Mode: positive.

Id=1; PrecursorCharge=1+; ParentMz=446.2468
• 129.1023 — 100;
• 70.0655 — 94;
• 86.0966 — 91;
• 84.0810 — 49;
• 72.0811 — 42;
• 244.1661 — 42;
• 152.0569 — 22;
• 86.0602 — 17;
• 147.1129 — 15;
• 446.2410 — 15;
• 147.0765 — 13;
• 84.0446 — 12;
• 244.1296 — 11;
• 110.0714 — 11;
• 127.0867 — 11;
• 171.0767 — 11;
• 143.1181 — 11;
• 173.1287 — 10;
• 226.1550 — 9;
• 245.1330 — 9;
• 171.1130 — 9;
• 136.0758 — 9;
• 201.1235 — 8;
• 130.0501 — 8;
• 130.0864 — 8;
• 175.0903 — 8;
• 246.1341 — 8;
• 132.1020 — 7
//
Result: By mass alone: 173.1287 C8H17N2O2+, 171.0767 C7H11N2O3+, 147.1129 C6H15N2O2+, 147.0765 C5H11N2O3+, 143.1181 C7H15N2O+, 136.0758 C8H10NO+, 132.1020 C6H14NO2+, 130.0864 C6H12NO2+, 130.0501 C5H8NO3+, 129.1023 C6H13N2O+, 127.0867 C6H11N2O+, 110.0714 C5H8N3+, 86.0966 C5H12N+, 86.0602 C4H8NO+, 84.0810 C5H10N+, 84.0446 C4H6NO+, 72.0811 C4H10N+, 70.0655 C4H8N+. Often a marker: 86.0966 (leucine or isoleucine immonium), 84.0810 (lysine or pipecolate immonium), 70.0655 (proline immonium); isomers are possible. Retention time: 68 s.

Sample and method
Source given for the study: 818|Bacteroides thetaiotaomicron
MS platform: Q Exactive
Study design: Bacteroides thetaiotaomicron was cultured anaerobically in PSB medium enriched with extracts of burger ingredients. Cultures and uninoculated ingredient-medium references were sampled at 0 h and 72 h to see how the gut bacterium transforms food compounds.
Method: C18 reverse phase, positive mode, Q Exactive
Treatment: Fries extract
Medium: PSB
Extract: C18 SPE, methanol-water (1:1)
Time: 0 h
Dataset: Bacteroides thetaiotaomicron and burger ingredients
